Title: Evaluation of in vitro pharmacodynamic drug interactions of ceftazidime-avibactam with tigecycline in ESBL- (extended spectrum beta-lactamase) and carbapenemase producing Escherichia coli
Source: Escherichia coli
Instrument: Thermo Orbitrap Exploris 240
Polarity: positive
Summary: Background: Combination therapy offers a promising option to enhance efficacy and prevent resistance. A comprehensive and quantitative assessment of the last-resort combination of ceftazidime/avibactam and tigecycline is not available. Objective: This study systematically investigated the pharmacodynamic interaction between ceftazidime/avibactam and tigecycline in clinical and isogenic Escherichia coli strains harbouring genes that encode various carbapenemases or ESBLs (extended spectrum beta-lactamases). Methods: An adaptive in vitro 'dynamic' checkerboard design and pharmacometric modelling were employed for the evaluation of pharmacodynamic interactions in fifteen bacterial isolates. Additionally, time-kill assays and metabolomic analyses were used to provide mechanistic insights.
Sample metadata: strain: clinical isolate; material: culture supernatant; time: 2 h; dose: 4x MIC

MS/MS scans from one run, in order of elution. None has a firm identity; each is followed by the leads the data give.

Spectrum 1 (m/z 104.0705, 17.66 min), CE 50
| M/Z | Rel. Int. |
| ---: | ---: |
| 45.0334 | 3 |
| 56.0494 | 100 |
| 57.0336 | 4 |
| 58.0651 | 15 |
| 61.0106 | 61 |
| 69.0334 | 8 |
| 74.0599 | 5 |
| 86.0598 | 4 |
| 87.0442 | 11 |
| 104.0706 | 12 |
C4H10NO2+; most likely C4H9NO2 as [M+H]+. No structure assigned. (p = 0.86).
Chance of each structure for C4H9NO2 [M+H]+: (3-aminooxetan-3-yl)methanol, NC1(CO)COC1 (0.11); other (0.89)
Peak formulas, by exact mass: 56.0494 = C3H6N+; 57.0336 = C3H5O+; 58.0651 = C3H8N+; 69.0334 = C4H5O+; 74.0599 = C3H8NO+; 86.0598 = C4H8NO+; 87.0442 = C4H7O2+; 104.0706 = precursor

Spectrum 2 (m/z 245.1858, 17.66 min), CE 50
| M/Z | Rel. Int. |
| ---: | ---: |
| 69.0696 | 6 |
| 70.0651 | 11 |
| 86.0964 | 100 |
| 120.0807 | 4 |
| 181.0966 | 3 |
[M+H]+ of C12H24N2O3; a weak lead is H-Leu-Ile-OH, CCC(C)C(NC(=O)C(N)CC(C)C)C(=O)O or something close to it. Class: Carboxylic acids and derivatives. (p = 0.58).
Peak formulas, by exact mass: 69.0696 = C5H9+; 70.0651 = C4H8N+; 86.0964 = C5H12N+; 120.0807 = C8H10N+

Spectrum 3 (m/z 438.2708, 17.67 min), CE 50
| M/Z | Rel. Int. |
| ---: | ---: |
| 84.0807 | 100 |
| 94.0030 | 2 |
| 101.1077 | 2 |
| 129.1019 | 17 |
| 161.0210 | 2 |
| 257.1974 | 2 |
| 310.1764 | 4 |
[M+H]+ of C21H35N5O5; a weak lead is Lys-Lys-Tyr, NCCCCC(N)C(=O)NC(CCCCN)C(=O)NC(Cc1ccc(O)cc1)C(=O)O or something close to it. (p = 0.51).
Chance of each structure for C21H35N5O5 [M+H]+: Lysyl-tyrosyl-lysine acetate, NCCCCC(N)C(=O)NC(Cc1ccc(O)cc1)C(=O)NC(CCCCN)C(=O)O (0.28); Lys-Lys-Tyr, NCCCCC(N)C(=O)NC(CCCCN)C(=O)NC(Cc1ccc(O)cc1)C(=O)O (0.24); other (0.48)
Peak formulas, by exact mass: 84.0807 = C5H10N+; 129.1019 = C6H13N2O+

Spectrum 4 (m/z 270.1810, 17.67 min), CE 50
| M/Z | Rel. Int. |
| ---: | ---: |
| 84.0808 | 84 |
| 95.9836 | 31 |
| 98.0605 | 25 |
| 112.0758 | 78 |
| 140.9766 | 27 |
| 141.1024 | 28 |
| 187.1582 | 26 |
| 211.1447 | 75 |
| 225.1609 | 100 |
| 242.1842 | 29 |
Composition C13H24N3O3+; not identified further. Class: Carboxylic acids and derivatives. (p = 0.94).
Peak formulas, by exact mass: 84.0808 = C5H10N+; 95.9836 = C4O3+•; 98.0605 = C5H8NO+; 112.0758 = C6H10NO+; 141.1024 = C7H13N2O+; 211.1447 = C11H19N2O2+

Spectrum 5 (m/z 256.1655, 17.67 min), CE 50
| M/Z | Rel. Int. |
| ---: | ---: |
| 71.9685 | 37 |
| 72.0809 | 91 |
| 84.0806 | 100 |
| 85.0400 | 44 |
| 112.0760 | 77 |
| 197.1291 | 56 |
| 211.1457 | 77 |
Best ion formula, uncertain: C12H22N3O3+. (p = 0.72).
Peak formulas, by exact mass: 72.0809 = C4H10N+; 84.0806 = C5H10N+; 85.0400 = C3H5N2O+; 112.0760 = C6H10NO+; 197.1291 = C10H17N2O2+

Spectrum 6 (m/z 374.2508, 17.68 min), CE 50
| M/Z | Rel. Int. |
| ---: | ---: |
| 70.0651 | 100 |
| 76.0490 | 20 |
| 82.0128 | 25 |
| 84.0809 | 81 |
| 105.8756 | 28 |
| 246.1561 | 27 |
By mass alone: 84.0809 C5H10N+, 70.0651 C4H8N+. Often a marker: 84.0809 (lysine or pipecolate immonium), 70.0651 (proline immonium); isomers are possible. Candidate ion formulas, none certain: C23H36NOS+, score 0.14. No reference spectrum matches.

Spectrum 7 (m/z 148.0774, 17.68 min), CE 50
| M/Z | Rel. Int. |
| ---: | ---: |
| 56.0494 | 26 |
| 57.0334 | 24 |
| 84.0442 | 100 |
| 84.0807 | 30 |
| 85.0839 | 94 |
By mass alone: 84.0807 C5H10N+, 57.0334 C3H5O+, 56.0494 C3H6N+. Often a marker: 84.0807 (lysine or pipecolate immonium); isomers are possible. Formula: undetermined. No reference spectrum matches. The spectrum may be mixed.

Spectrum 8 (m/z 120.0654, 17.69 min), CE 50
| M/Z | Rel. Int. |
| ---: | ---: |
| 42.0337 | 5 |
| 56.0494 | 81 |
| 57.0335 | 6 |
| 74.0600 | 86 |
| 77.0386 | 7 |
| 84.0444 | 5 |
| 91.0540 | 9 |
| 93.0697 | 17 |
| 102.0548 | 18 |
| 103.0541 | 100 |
Composition C4H10NO3+; not identified further. Class: Carboxylic acids and derivatives. (p = 1.00).
Peak formulas, by exact mass: 42.0337 = C2H4N+; 56.0494 = C3H6N+; 57.0335 = C3H5O+; 74.0600 = C3H8NO+; 84.0444 = C4H6NO+; 102.0548 = C4H8NO2+
